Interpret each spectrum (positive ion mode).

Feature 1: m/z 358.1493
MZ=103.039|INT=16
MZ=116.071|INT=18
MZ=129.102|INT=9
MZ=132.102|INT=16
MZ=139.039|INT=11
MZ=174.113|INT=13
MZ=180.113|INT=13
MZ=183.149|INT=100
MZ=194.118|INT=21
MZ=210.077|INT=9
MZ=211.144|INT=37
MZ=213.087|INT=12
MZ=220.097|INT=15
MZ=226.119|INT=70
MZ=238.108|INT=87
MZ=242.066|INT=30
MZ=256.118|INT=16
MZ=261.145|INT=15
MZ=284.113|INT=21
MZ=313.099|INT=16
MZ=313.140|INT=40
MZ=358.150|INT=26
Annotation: Ion formula C16H24NO8+; adduct and structure open. RT = 2.2 min

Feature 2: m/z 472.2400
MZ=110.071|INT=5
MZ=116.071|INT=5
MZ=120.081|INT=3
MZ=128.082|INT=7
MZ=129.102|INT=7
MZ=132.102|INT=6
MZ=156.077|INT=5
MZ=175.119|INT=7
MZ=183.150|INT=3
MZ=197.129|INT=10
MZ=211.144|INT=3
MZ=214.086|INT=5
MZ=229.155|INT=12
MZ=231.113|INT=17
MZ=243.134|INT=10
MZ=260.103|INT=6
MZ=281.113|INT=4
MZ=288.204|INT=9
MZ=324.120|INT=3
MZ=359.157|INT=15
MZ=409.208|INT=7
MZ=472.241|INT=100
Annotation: Best ion formula, uncertain: C20H34N5O8+. This scan alone may not settle the call. (p = 0.67). RT = 2.2 min.
Fragment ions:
- 110.071: C5H8N3+
- 116.071: C5H10NO2+
- 128.082: C5H10N3O+
- 129.102: C6H13N2O+
- 132.102: C6H14NO2+
- 156.077: C6H10N3O2+
- 175.119: C6H15N4O2+
- 183.150: C10H19N2O+
- 197.129: C10H17N2O2+
- 211.144: C11H19N2O2+
- 214.086: C13H12NO2+
- 229.155: C11H21N2O3+
- 231.113: C13H15N2O2+
- 243.134: C11H19N2O4+
- 281.113: C13H17N2O5+
- 288.204: C12H26N5O3+
- 324.120: C14H18N3O6+
- 359.157: C14H23N4O7+
- 409.208: C19H29N4O6+ (CH5NO2 lost)
- 472.241: precursor

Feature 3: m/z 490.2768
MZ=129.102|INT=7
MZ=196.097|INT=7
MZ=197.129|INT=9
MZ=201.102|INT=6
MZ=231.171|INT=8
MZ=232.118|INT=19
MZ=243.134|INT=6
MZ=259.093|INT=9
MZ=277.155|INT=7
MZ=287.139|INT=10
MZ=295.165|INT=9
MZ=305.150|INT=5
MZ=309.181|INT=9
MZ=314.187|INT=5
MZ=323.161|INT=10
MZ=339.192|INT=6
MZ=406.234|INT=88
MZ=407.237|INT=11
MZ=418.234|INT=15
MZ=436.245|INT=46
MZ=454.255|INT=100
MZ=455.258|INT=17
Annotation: Best ion formula, uncertain: C22H40N3O9+. This scan alone may not settle the call. (p = 0.68). RT = 2.2 min.
Fragment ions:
- 129.102: C6H13N2O+
- 196.097: C10H14NO3+
- 197.129: C10H17N2O2+
- 201.102: C12H13N2O+
- 231.171: C11H23N2O3+
- 232.118: C10H18NO5+
- 243.134: C11H19N2O4+
- 259.093: C10H15N2O6+
- 295.165: C15H23N2O4+
- 309.181: C16H25N2O4+
- 339.192: C17H27N2O5+
- 406.234: C21H32N3O5+ (CH8O4 lost)
- 418.234: C22H32N3O5+ (H8O4 lost)
- 436.245: C22H34N3O6+ (3 H2O lost)
- 454.255: C22H36N3O7+ (2 H2O lost)

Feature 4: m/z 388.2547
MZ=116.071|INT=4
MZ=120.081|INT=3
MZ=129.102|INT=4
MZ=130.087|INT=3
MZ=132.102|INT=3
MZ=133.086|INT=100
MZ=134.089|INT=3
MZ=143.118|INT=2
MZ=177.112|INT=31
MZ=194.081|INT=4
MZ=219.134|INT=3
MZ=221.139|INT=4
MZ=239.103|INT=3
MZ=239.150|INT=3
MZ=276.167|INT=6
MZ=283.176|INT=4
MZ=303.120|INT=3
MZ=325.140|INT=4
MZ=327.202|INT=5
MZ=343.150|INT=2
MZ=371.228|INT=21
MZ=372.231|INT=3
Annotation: [M+NH4]+ of C16H34O9, probably Octaethylene glycol, OCCOCCOCCOCCOCCOCCOCCOCCO. Class: Organooxygen compounds. (p = 0.88). RT = 2.2 min.
Fragment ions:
- 133.086: C6H13O3+ (*CCOCCOCCO)
- 177.112: C8H17O4+ (*CCOCCOCCOCCO)
- 194.081: C10H12NO3+
- 283.176: C12H27O7+ (*OCCOCCOCCOCCOCCOCCO)
- 327.202: C14H31O8+ (*OCCOCCOCCOCCOCCOCCOCCO)
- 371.228: C16H35O9+ (NH3 lost)
Ranked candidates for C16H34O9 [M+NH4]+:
- Octaethylene glycol, OCCOCCOCCOCCOCCOCCOCCOCCO (88%)
- not listed (12%)

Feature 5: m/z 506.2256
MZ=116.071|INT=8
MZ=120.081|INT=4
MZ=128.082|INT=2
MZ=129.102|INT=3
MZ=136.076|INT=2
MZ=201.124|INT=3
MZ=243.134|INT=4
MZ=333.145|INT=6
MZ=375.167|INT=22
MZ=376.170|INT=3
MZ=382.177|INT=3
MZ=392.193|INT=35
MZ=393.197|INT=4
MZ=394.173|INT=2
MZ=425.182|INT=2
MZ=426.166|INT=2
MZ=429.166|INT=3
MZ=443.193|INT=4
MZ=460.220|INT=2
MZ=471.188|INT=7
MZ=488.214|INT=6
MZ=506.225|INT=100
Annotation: Best ion formula, uncertain: C23H32N5O8+. (p = 0.75). RT = 2.2 min.
Fragment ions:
- 116.071: C5H10NO2+
- 128.082: C5H10N3O+
- 129.102: C6H13N2O+
- 136.076: C8H10NO+
- 201.124: C9H17N2O3+
- 243.134: C11H19N2O4+
- 333.145: C17H21N2O5+
- 375.167: C18H23N4O5+
- 382.177: C21H24N3O4+
- 392.193: C18H26N5O5+
- 394.173: C17H24N5O6+
- 425.182: C22H25N4O5+ (CH7NO3 lost)
- 426.166: C22H24N3O6+ (CH8N2O2 lost)
- 429.166: C22H25N2O7+ (CH7N3O lost)
- 443.193: C22H27N4O6+ (CH5NO2 lost)
- 460.220: C22H30N5O6+ (CH2O2 lost)
- 471.188: C23H27N4O7+ (H2O + NH3 lost)
- 488.214: C23H30N5O7+ (H2O lost)
- 506.225: precursor

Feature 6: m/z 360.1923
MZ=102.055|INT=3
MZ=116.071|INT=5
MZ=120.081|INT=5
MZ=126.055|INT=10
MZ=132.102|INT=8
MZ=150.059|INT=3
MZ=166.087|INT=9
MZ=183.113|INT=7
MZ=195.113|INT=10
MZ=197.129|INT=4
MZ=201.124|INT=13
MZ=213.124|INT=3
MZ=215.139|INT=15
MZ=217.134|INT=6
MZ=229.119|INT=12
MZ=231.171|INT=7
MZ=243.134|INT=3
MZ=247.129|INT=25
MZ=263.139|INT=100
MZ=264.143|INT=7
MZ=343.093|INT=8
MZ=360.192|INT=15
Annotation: [M+H]+ of C19H25N3O4; a weak lead is Pro-Pro-Phe, O=C(O)C(Cc1ccccc1)NC(=O)C1CCCN1C(=O)C1CCCN1 or something close to it. Class: Polypeptides. (p = 0.52). RT = 2.3 min.
Fragment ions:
- 116.071: C5H10NO2+
- 126.055: C6H8NO2+
- 132.102: C6H14NO2+
- 166.087: C9H12NO2+
- 183.113: C9H15N2O2+
- 195.113: C10H15N2O2+
- 197.129: C10H17N2O2+
- 201.124: C9H17N2O3+
- 215.139: C10H19N2O3+
- 217.134: C13H17N2O+
- 229.119: C10H17N2O4+
- 263.139: C14H19N2O3+ (C5H7NO lost)
- 360.192: precursor
Ranked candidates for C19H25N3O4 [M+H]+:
- Pro-Pro-Phe, O=C(O)C(Cc1ccccc1)NC(=O)C1CCCN1C(=O)C1CCCN1 (52%)
- Pro-Phe-Pro, O=C(NC(Cc1ccccc1)C(=O)N1CCCC1C(=O)O)C1CCCN1 (7%)
- Phe-Pro-Pro, NC(Cc1ccccc1)C(=O)N1CCCC1C(=O)N1CCCC1C(=O)O (3%)
- not listed (38%)

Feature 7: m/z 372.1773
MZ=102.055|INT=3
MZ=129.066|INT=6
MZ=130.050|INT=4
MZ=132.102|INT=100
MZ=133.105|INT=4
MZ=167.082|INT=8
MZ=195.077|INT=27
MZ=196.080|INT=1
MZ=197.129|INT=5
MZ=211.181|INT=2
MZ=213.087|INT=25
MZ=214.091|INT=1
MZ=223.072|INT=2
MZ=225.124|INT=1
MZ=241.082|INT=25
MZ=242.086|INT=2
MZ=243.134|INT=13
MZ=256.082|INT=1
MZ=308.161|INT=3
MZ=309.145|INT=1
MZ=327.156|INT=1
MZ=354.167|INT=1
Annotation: Ion C16H26N3O7+, likely [M+H]+ of C16H25N3O7; structure open. (p = 0.73). RT = 2.3 min.
Fragment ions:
- 129.066: C5H9N2O2+
- 130.050: C5H8NO3+
- 132.102: C6H14NO2+
- 167.082: C8H11N2O2+
- 195.077: C9H11N2O3+
- 197.129: C10H17N2O2+
- 213.087: C9H13N2O4+
- 241.082: C10H13N2O5+
- 243.134: C11H19N2O4+
Ranked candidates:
- Glu-Glu-Ile, CCC(C)C(NC(=O)C(CCC(=O)O)NC(=O)C(N)CCC(=O)O)C(=O)O as [M+H-H2O]+ (5%)
- Glu-Glu-Leu, CC(C)CC(NC(=O)C(CCC(=O)O)NC(=O)C(N)CCC(=O)O)C(=O)O as [M+H-H2O]+ (4%)
- CCC(C)C(NC(=O)C(CCC(=O)O)NC(=O)C1CCC(=O)N1)C(=O)O as [M+H]+ (in silico) (4%)
- not listed (87%)

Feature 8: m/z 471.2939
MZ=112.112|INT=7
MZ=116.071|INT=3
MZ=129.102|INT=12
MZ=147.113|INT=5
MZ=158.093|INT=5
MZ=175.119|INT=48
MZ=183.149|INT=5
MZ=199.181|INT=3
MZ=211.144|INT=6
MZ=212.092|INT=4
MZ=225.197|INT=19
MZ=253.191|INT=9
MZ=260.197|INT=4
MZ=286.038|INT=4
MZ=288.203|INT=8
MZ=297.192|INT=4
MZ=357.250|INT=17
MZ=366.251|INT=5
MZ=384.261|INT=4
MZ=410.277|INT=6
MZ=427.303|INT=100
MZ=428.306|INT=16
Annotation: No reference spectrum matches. No confident formula. Losses from the precursor: CO2 to 427.303. Fragments with one fitting formula: 158.093 C6H12N3O2+, 147.113 C6H15N2O2+, 129.102 C6H13N2O+, 112.112 C7H14N+. RT = 2.3 min

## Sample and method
Sample origin: Streptomyces sp. OK210
Acquired on: Q Exactive
Sample metadata: extract: methanol-water (1:1); strain: Streptomyces sp. OK210; material: culture supernatant; method: C18 reverse phase, positive mode, Q Exactive; medium: R2A
Dataset: Populus trees 153 microbial isolates
